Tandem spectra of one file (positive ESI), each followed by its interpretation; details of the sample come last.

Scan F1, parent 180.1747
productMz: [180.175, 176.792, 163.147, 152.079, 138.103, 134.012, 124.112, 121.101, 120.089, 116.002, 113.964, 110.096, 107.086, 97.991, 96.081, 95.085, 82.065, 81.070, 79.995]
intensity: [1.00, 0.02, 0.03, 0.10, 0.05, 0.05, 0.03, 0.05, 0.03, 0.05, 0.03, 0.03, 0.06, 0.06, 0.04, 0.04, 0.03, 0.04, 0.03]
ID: Composition C12H22N+; not identified further. This scan alone may not settle the call. Retention time: 9.1 min.

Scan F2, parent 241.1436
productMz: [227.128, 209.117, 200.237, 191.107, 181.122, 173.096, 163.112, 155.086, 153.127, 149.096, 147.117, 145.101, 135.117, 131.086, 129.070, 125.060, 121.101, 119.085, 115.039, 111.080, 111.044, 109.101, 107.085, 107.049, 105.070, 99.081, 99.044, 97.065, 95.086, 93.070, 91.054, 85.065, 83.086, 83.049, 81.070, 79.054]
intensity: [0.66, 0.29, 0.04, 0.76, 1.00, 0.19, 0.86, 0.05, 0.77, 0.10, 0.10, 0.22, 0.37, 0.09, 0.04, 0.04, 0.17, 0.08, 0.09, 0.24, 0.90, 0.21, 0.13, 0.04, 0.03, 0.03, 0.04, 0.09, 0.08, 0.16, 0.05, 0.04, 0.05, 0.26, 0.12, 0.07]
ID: Likely formula C13H20O4 ([M+H]+, ion C13H21O4+). Confidence 0.72. Retention time: 9.1 min.
Structure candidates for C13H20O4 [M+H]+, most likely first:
  methyl 7-(3-hydroxy-5-oxocyclopenten-1-yl)heptanoate, COC(=O)CCCCCCC1=CC(O)CC1=O: 9%
  methyl 7-(2,5-dioxocyclopentyl)heptanoate, COC(=O)CCCCCCC1C(=O)CCC1=O: 9%
  methyl 7-(2-methyl-5-oxo-2H-furan-4-yl)heptanoate, COC(=O)CCCCCCC1=CC(C)OC1=O: 4%
  methyl 7-(4-hydroxy-5-oxocyclopenten-1-yl)heptanoate, COC(=O)CCCCCCC1=CCC(O)C1=O: 4%
  other: 74%
Peak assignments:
  79.054 = C6H7+
  81.070 = C6H9+
  83.049 = C5H7O+
  83.086 = C6H11+
  85.065 = C5H9O+
  91.054 = C7H7+
  93.070 = C7H9+
  95.086 = C7H11+
  97.065 = C6H9O+
  99.044 = C5H7O2+
  107.085 = C8H11+
  109.101 = C8H13+
  111.044 = C6H7O2+
  111.080 = C7H11O+
  115.039 = C5H7O3+
  119.085 = C9H11+
  121.101 = C9H13+
  131.086 = C10H11+
  135.117 = C10H15+
  145.101 = C11H13+ (loss of C2H8O4)
  147.117 = C11H15+ (loss of C2H6O4)
  149.096 = C10H13O+ (loss of C3H8O3)
  153.127 = C10H17O+ (loss of C3H4O3)
  155.086 = C12H11+ (loss of CH10O4)
  163.112 = C11H15O+ (loss of C2H6O3)
  173.096 = C12H13O+ (loss of CH8O3)
  181.122 = C11H17O2+ (loss of C2H4O2)
  191.107 = C12H15O2+ (loss of CH6O2)
  209.117 = C12H17O3+ (loss of CH4O)
  227.128 = C12H19O4+ (loss of CH2)

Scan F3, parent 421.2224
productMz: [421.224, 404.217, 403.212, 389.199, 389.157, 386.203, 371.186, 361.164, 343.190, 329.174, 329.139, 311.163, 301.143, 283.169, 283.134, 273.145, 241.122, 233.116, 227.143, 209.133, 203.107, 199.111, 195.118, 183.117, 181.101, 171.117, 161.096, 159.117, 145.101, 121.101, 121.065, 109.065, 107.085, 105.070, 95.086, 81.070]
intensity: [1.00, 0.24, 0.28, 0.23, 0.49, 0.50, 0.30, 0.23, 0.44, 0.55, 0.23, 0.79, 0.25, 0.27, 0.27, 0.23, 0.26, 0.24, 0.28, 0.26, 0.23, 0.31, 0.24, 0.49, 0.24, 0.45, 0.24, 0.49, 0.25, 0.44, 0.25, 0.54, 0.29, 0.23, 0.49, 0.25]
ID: Likely formula C23H32O7 ([M+H]+, ion C23H33O7+). Confidence 0.71. Retention time: 9.2 min.
Peak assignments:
  81.070 = C6H9+
  95.086 = C7H11+
  105.070 = C8H9+
  107.085 = C8H11+
  109.065 = C7H9O+
  121.065 = C8H9O+
  121.101 = C9H13+
  145.101 = C11H13+
  159.117 = C12H15+
  161.096 = C11H13O+
  171.117 = C13H15+
  181.101 = C14H13+
  183.117 = C14H15+
  195.118 = C15H15+
  199.111 = C14H15O+
  203.107 = C13H15O2+
  209.133 = C16H17+
  227.143 = C16H19O+
  233.116 = C14H17O3+
  241.122 = C16H17O2+
  283.169 = C19H23O2+
  301.143 = C18H21O4+
  329.174 = C20H25O4+ (loss of C3H8O3)
  343.190 = C21H27O4+ (loss of C2H6O3)
  361.164 = C20H25O6+ (loss of C3H8O)
  371.186 = C22H27O5+ (loss of CH6O2)
  403.212 = C23H31O6+ (loss of H2O)
  421.224 = precursor

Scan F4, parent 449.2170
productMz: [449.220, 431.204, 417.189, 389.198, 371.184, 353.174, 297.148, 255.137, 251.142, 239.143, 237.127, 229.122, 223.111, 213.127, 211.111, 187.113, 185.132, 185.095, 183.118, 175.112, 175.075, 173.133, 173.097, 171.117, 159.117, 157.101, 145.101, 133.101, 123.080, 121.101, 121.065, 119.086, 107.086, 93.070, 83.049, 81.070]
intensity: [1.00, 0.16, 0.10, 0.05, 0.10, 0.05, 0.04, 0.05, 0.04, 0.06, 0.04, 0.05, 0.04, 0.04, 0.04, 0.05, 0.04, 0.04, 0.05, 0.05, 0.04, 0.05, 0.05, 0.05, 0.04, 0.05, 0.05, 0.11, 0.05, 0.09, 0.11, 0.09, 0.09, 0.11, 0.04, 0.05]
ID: Ion formula probably C24H33O8+. Confidence 0.81. Retention time: 9.2 min.
Peak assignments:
  81.070 = C6H9+
  83.049 = C5H7O+
  93.070 = C7H9+
  107.086 = C8H11+
  119.086 = C9H11+
  121.065 = C8H9O+
  121.101 = C9H13+
  123.080 = C8H11O+
  133.101 = C10H13+
  145.101 = C11H13+
  157.101 = C12H13+
  159.117 = C12H15+
  171.117 = C13H15+
  173.097 = C12H13O+
  173.133 = C13H17+
  175.075 = C11H11O2+
  175.112 = C12H15O+
  183.118 = C14H15+
  185.132 = C14H17+
  187.113 = C13H15O+
  211.111 = C15H15O+
  213.127 = C15H17O+
  223.111 = C16H15O+
  229.122 = C15H17O2+
  237.127 = C17H17O+
  239.143 = C17H19O+
  251.142 = C18H19O+
  255.137 = C17H19O2+
  297.148 = C19H21O3+
  353.174 = C22H25O4+ (loss of C2H8O4)
  389.198 = C22H29O6+ (loss of C2H4O2)
  449.220 = precursor

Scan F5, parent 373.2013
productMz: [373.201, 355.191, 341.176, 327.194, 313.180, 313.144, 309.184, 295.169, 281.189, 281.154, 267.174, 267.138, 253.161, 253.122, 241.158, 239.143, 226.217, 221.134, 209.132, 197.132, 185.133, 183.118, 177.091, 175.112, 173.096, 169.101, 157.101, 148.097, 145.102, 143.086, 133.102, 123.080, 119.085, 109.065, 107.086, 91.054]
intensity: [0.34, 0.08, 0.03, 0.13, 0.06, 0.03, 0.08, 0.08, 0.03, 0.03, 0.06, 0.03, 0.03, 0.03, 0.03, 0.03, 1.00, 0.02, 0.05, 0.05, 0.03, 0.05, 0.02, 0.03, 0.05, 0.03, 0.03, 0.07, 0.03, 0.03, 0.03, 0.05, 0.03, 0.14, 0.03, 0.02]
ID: Composition C22H29O5+; not identified further. Much of the strong signal is not assigned to this ion. Retention time: 9.2 min.

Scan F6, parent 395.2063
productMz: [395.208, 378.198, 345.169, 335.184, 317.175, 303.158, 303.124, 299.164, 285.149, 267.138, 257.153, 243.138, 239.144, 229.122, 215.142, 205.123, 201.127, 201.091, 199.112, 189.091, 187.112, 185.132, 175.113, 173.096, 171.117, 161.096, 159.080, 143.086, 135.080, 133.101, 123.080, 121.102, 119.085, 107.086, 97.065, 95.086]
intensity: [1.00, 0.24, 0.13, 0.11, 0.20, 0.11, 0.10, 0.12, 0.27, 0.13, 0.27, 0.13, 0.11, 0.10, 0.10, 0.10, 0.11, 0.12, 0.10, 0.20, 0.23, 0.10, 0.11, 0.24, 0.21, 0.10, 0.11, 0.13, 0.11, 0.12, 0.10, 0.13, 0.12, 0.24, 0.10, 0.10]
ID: Ion formula probably C21H31O7+. Confidence 0.80. Retention time: 9.2 min.
Peak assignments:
  95.086 = C7H11+
  97.065 = C6H9O+
  107.086 = C8H11+
  119.085 = C9H11+
  121.102 = C9H13+
  123.080 = C8H11O+
  133.101 = C10H13+
  135.080 = C9H11O+
  143.086 = C11H11+
  159.080 = C11H11O+
  161.096 = C11H13O+
  171.117 = C13H15+
  173.096 = C12H13O+
  175.113 = C12H15O+
  185.132 = C14H17+
  187.112 = C13H15O+
  189.091 = C12H13O2+
  199.112 = C14H15O+
  201.091 = C13H13O2+
  201.127 = C14H17O+
  205.123 = C13H17O2+
  215.142 = C15H19O+
  229.122 = C15H17O2+
  243.138 = C16H19O2+
  257.153 = C17H21O2+
  267.138 = C18H19O2+
  285.149 = C18H21O3+
  299.164 = C19H23O3+ (loss of C2H8O4)
  303.158 = C18H23O4+ (loss of C3H8O3)
  317.175 = C19H25O4+ (loss of C2H6O3)
  335.184 = C19H27O5+ (loss of C2H4O2)
  345.169 = C20H25O5+ (loss of CH6O2)
  395.208 = precursor

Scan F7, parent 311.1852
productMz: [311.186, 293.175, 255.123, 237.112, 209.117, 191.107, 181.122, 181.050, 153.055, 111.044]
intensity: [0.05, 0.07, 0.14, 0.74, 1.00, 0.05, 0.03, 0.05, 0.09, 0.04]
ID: Likely formula C17H26O5 ([M+H]+, ion C17H27O5+). Confidence 0.83. Retention time: 9.2 min.
Peak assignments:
  111.044 = C6H7O2+
  153.055 = C8H9O3+
  181.050 = C9H9O4+
  191.107 = C12H15O2+
  209.117 = C12H17O3+
  237.112 = C13H17O4+ (loss of C4H10O)
  255.123 = C13H19O5+ (loss of C4H8)
  293.175 = C17H25O4+ (loss of H2O)
  311.186 = precursor

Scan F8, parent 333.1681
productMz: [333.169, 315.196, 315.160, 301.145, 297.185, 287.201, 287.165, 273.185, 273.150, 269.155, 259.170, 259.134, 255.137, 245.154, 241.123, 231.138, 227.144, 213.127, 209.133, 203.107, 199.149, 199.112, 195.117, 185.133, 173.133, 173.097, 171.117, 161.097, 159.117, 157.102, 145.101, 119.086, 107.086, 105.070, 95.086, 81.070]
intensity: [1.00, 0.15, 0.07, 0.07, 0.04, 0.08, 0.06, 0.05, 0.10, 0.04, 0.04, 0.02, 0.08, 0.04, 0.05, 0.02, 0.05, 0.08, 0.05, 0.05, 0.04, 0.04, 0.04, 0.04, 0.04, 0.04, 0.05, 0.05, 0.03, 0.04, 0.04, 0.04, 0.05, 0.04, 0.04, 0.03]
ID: Composition C19H25O5+; not identified further. Confidence 1.00. Retention time: 9.3 min.
Peak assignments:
  81.070 = C6H9+
  95.086 = C7H11+
  105.070 = C8H9+
  107.086 = C8H11+
  119.086 = C9H11+
  145.101 = C11H13+
  157.102 = C12H13+
  159.117 = C12H15+
  161.097 = C11H13O+
  171.117 = C13H15+
  173.097 = C12H13O+
  173.133 = C13H17+
  185.133 = C14H17+
  195.117 = C15H15+
  199.112 = C14H15O+
  199.149 = C15H19+
  203.107 = C13H15O2+
  209.133 = C16H17+
  213.127 = C15H17O+
  231.138 = C15H19O2+
  241.123 = C16H17O2+ (loss of C3H8O3)
  245.154 = C16H21O2+ (loss of C3H4O3)
  255.137 = C17H19O2+ (loss of C2H6O3)
  259.134 = C16H19O3+ (loss of C3H6O2)
  259.170 = C17H23O2+ (loss of C2H2O3)
  287.165 = C18H23O3+ (loss of CH2O2)
  315.160 = C19H23O4+ (loss of H2O)
  333.169 = precursor

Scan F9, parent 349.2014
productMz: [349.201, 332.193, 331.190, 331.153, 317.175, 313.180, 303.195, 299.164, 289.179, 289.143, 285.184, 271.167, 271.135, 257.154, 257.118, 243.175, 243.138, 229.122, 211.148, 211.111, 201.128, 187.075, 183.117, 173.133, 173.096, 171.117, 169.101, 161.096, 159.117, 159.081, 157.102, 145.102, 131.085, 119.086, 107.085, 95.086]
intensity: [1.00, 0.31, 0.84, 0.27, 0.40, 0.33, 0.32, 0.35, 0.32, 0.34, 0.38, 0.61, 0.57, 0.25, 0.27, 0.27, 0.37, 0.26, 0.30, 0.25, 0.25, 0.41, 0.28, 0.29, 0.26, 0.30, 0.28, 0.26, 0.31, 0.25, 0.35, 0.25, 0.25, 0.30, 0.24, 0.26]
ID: Likely formula C20H28O5 ([M+H]+, ion C20H29O5+). Confidence 0.88. Retention time: 9.3 min.
Structure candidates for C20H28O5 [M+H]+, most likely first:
  COC(=O)CC1CCC2C3CC(=O)CC3(C)CCC2C12COC(=O)C2: 8%
  Tricholomalide A, C=C1COC2C3C(=O)CC(C(C)C)C3(C)CC3OC(=O)CC3(C)C12O: 8%
  COCC(C)C1OC(=O)C=C2C1CC1OC(=O)C3(C)CCCC2(C)C13: 4%
  other: 80%
Peak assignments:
  95.086 = C7H11+
  107.085 = C8H11+
  119.086 = C9H11+
  131.085 = C10H11+
  145.102 = C11H13+
  157.102 = C12H13+
  159.081 = C11H11O+
  159.117 = C12H15+
  161.096 = C11H13O+
  169.101 = C13H13+
  171.117 = C13H15+
  173.096 = C12H13O+
  173.133 = C13H17+
  183.117 = C14H15+
  187.075 = C12H11O2+
  201.128 = C14H17O+
  211.148 = C16H19+
  229.122 = C15H17O2+
  243.138 = C16H19O2+
  243.175 = C17H23O+
  257.154 = C17H21O2+ (loss of C3H8O3)
  285.184 = C19H25O2+ (loss of CH2O2 + H2O)
  289.143 = C17H21O4+ (loss of C3H8O)
  289.179 = C18H25O3+ (loss of C2H4O2)
  299.164 = C19H23O3+ (loss of CH6O2)
  303.195 = C19H27O3+ (loss of CH2O2)
  313.180 = C20H25O3+ (loss of 2 H2O)
  317.175 = C19H25O4+ (loss of CH4O)
  331.190 = C20H27O4+ (loss of H2O)
  349.201 = precursor

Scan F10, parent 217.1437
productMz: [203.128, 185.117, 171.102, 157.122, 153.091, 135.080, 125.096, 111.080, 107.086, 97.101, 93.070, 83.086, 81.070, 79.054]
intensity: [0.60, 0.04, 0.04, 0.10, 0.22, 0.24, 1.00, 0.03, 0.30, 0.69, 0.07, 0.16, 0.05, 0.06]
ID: [M+H]+ of C11H20O4; a weak lead is Dimethyl azelate, COC(=O)CCCCCCCC(=O)OC or something close to it. Class: Fatty Acyls. Confidence 0.52. Retention time: 9.3 min.
Structure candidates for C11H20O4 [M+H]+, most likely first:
  Dimethyl azelate, COC(=O)CCCCCCCC(=O)OC: 41%
  10-Methoxy-10-oxodecanoic acid, COC(=O)CCCCCCCCC(=O)O: 4%
  other: 55%
Peak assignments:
  79.054 = C6H7+
  81.070 = C6H9+
  83.086 = C6H11+
  93.070 = C7H9+
  97.101 = C7H13+
  107.086 = C8H11+
  125.096 = C8H13O+ (loss of C3H8O3)
  135.080 = C9H11O+ (loss of C2H10O3)
  153.091 = C9H13O2+ (loss of C2H8O2)
  157.122 = C9H17O2+ (loss of C2H4O2)
  171.102 = C9H15O3+ (loss of C2H6O)
  203.128 = C10H19O4+ (loss of CH2)

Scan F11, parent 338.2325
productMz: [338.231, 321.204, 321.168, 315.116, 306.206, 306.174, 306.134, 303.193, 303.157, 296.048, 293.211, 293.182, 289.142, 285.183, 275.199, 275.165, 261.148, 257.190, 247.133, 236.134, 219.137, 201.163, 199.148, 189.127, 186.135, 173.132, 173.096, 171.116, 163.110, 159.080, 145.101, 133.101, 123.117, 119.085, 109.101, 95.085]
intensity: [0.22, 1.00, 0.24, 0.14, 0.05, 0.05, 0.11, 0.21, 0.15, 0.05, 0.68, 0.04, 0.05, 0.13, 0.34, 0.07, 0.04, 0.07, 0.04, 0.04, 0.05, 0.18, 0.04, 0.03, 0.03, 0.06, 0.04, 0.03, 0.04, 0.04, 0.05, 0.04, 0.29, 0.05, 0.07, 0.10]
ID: Composition C19H32NO4+; not identified further. This scan alone may not settle the call. Retention time: 9.4 min.

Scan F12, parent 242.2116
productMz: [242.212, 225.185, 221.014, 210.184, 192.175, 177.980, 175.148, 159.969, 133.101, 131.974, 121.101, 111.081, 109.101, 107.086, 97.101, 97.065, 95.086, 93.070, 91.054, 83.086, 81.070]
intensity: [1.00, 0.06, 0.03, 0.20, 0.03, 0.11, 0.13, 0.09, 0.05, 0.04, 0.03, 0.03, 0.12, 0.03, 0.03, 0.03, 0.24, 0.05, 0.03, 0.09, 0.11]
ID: Likely formula C14H27NO2 ([M+H]+, ion C14H28NO2+). Confidence 0.82. Retention time: 9.4 min.
Structure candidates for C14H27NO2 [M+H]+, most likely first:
  methyl (Z)-13-aminotridec-8-enoate, COC(=O)CCCCCCC=CCCCCN: 44%
  methyl 2-[1-(aminomethyl)-4-tert-butylcyclohexyl]acetate, COC(=O)CC1(CN)CCC(C(C)(C)C)CC1: 5%
  other: 51%
Peak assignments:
  81.070 = C6H9+
  83.086 = C6H11+
  91.054 = C7H7+
  93.070 = C7H9+
  95.086 = C7H11+
  97.065 = C6H9O+
  97.101 = C7H13+
  107.086 = C8H11+
  109.101 = C8H13+
  111.081 = C7H11O+
  121.101 = C9H13+
  133.101 = C10H13+
  175.148 = C13H19+ (loss of CH9NO2)
  192.175 = C13H22N+ (loss of CH6O2)
  225.185 = C14H25O2+ (loss of NH3)
  242.212 = precursor

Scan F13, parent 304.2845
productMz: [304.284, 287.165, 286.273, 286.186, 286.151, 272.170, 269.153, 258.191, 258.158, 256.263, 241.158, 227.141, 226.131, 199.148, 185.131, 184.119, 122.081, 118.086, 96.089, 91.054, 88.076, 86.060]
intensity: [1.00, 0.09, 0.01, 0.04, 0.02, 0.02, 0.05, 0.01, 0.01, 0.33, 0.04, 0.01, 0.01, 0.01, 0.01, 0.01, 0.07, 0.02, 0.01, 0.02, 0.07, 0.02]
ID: Likely formula C17H37NO3 ([M+H]+, ion C17H38NO3+). This scan alone may not settle the call. Confidence 0.75. Retention time: 9.4 min.
Structure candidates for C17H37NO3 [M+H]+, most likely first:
  N,N-bis(2-hydroxyethyl)tridecan-1-amine oxide, CCCCCCCCCCCCC[N+]([O-])(CCO)CCO: 37%
  other: 63%
Peak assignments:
  86.060 = C4H8NO+
  88.076 = C4H10NO+
  91.054 = C7H7+
  118.086 = C5H12NO2+
  122.081 = C4H12NO3+
  256.263 = C16H34NO+ (loss of CH4O2)
  304.284 = precursor

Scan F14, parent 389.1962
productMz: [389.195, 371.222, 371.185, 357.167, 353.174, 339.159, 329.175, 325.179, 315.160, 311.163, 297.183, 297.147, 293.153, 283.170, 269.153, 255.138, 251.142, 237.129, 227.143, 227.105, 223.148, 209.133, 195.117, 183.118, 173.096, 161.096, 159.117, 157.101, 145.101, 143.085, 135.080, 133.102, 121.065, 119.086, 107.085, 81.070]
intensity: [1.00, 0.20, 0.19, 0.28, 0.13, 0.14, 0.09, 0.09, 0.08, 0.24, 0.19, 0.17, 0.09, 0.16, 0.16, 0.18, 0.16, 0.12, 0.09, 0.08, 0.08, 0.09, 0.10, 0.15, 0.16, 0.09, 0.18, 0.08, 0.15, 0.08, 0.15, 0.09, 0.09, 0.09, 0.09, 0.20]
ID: Composition C22H29O6+; not identified further. Confidence 1.00. Retention time: 9.4 min.
Peak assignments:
  81.070 = C6H9+
  107.085 = C8H11+
  119.086 = C9H11+
  121.065 = C8H9O+
  133.102 = C10H13+
  135.080 = C9H11O+
  143.085 = C11H11+
  145.101 = C11H13+
  157.101 = C12H13+
  159.117 = C12H15+
  161.096 = C11H13O+
  173.096 = C12H13O+
  183.118 = C14H15+
  195.117 = C15H15+
  209.133 = C16H17+
  223.148 = C17H19+
  227.143 = C16H19O+
  255.138 = C17H19O2+
  269.153 = C18H21O2+
  283.170 = C19H23O2+
  293.153 = C20H21O2+ (loss of C2H8O4)
  311.163 = C20H23O3+ (loss of C2H6O3)
  315.160 = C19H23O4+ (loss of C3H6O2)
  325.179 = C21H25O3+ (loss of CH2O2 + H2O)
  329.175 = C20H25O4+ (loss of C2H4O2)
  339.159 = C21H23O4+ (loss of CH6O2)
  353.174 = C22H25O4+ (loss of 2 H2O)
  371.185 = C22H27O5+ (loss of H2O)
  389.195 = precursor

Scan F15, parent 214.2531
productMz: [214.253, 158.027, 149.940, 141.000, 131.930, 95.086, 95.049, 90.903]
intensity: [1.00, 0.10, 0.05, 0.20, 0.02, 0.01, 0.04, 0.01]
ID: Ion formula probably C14H32N+. Retention time: 9.4 min.

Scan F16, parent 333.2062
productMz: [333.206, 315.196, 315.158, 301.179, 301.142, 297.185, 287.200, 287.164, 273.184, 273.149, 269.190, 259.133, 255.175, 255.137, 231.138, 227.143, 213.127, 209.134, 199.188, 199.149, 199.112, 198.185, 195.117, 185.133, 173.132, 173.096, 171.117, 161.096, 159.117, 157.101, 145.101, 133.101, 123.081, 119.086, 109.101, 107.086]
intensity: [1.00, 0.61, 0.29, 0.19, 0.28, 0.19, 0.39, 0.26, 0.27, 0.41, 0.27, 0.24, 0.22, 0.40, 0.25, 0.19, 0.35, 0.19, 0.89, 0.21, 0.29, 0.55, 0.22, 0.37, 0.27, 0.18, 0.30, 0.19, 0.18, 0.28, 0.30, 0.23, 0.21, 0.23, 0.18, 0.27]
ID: Composition C20H29O4+; not identified further. Confidence 1.00. Retention time: 9.5 min.
Peak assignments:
  107.086 = C8H11+
  109.101 = C8H13+
  119.086 = C9H11+
  123.081 = C8H11O+
  133.101 = C10H13+
  145.101 = C11H13+
  157.101 = C12H13+
  159.117 = C12H15+
  161.096 = C11H13O+
  171.117 = C13H15+
  173.096 = C12H13O+
  173.132 = C13H17+
  185.133 = C14H17+
  199.112 = C14H15O+
  199.149 = C15H19+
  213.127 = C15H17O+
  227.143 = C16H19O+
  231.138 = C15H19O2+
  255.175 = C18H23O+ (loss of C2H6O3)
  259.133 = C16H19O3+ (loss of C4H10O)
  269.190 = C19H25O+ (loss of CH2O2 + H2O)
  273.149 = C17H21O3+ (loss of C3H8O)
  287.164 = C18H23O3+ (loss of C2H6O)
  287.200 = C19H27O2+ (loss of CH2O2)
  297.185 = C20H25O2+ (loss of 2 H2O)
  301.179 = C19H25O3+ (loss of CH4O)
  315.196 = C20H27O3+ (loss of H2O)
  333.206 = precursor

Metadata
Source given for the study: environmental samples
Mass spectrometer: Q Exactive
Study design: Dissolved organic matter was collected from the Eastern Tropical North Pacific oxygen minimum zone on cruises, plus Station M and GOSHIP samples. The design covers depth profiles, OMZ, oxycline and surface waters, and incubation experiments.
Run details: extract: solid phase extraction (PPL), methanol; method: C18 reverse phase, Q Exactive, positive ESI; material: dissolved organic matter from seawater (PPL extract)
Study: Lab ETNP 2017 and 2018
